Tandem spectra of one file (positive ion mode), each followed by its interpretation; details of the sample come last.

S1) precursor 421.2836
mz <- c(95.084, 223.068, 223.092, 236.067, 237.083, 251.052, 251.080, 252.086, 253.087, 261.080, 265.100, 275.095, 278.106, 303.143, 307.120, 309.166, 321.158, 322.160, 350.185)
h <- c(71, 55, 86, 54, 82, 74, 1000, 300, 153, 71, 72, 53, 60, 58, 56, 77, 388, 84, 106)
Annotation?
Ion C27H37N2O2+, likely [M+H]+ of C27H36N2O2; structure open. Class: Anthracenes. A better scan would help confirm this. tR 600 s.
Structure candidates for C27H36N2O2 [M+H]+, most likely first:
- 1-(2-ethylhexylamino)-4-(pentylamino)anthracene-9,10-dione, CCCCCNc1ccc(NCC(CC)CCCC)c2c1C(=O)c1ccccc1C2=O, p=8%
- CCCCCCCCNc1ccc(NCCCCC)c2c1C(=O)c1ccccc1C2=O (in silico), p=8%
- CCCCC(CC)CNc1ccc(NCCC(C)C)c2c1C(=O)c1ccccc1C2=O, p=7%
- none of these, p=77%
Peak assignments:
- 321.158: C20H21N2O2+
- 251.080: C15H11N2O2+

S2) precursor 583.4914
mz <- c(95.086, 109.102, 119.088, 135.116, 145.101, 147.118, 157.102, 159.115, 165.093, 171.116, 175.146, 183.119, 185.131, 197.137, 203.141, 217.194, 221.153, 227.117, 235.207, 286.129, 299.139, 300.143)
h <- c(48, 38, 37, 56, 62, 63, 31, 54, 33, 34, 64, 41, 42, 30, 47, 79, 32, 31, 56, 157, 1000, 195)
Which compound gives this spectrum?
Small ions: 145.101 C11H13+, 135.116 C10H15+. tR 562 s.

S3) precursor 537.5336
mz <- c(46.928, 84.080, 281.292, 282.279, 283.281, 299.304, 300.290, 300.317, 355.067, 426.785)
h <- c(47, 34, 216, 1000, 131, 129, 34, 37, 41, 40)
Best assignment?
[M+H]+ of C34H68N2O2; a weak lead is N-[2-(hexadecanoylamino)ethyl]hexadecanamide, CCCCCCCCCCCCCCCC(=O)NCCNC(=O)CCCCCCCCCCCCCCC or something close to it. Class: Fatty Acyls. tR 608 s.
Structure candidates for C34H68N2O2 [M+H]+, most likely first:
- N-[2-(hexadecanoylamino)ethyl]hexadecanamide, CCCCCCCCCCCCCCCC(=O)NCCNC(=O)CCCCCCCCCCCCCCC, p=67%
- none of these, p=33%
Peak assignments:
- 299.304: C18H39N2O+
- 282.279: C18H36NO+

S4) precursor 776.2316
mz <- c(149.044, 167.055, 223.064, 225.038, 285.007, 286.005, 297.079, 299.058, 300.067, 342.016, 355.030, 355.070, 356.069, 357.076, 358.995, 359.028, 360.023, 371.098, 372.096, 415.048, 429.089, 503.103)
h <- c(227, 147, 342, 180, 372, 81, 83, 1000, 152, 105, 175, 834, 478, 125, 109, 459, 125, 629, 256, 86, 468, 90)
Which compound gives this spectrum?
Reads as siloxane background ion. tR 614 s.

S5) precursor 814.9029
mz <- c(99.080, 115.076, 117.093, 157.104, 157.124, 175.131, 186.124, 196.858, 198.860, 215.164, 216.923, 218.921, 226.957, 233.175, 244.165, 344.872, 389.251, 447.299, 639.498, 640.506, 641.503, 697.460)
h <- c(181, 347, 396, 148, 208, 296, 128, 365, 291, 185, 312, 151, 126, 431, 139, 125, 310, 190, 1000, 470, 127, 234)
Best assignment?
Small ions: 115.076 C6H11O2+, 99.080 C6H11O+. tR 699 s.

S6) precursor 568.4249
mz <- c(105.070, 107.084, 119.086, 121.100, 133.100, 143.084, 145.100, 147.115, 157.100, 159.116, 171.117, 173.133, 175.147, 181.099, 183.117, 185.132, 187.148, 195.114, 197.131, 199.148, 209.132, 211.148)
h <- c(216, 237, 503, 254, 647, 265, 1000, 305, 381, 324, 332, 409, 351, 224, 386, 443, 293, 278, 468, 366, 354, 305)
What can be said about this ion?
Small ions: 173.133 C13H17+, 171.117 C13H15+, 159.116 C12H15+, 157.100 C12H13+, 145.100 C11H13+, 121.100 C9H13+, 119.086 C9H11+, 105.070 C8H9+. tR 569 s.

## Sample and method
Organism: Mus musculus
Instrument: maXis
Preparation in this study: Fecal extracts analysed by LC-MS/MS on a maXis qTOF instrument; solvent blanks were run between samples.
Run details: time: week 2, t=0; treatment: antibiotics (ampicillin, vancomycin, neomycin, metronidazole) and bile acid gavage; method: maXis qTOF, LC-MS/MS; material: feces
Data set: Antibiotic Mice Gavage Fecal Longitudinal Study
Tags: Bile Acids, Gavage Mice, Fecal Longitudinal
